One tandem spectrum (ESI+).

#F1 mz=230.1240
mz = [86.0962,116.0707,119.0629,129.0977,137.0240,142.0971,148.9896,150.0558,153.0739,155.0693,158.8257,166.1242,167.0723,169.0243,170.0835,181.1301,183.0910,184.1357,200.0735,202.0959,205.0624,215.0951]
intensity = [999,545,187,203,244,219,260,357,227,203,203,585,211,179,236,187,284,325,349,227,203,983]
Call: Low-mass fragments fit 142.0971 C6H12N3O+. Eluted at 46 s.

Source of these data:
Organism or sample type: Homo sapiens
Mass spectrometer: maXis
Study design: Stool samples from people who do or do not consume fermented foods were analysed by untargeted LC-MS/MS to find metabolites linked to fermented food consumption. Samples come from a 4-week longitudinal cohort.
Material: feces
Dataset: Danone fermentation study
MassIVE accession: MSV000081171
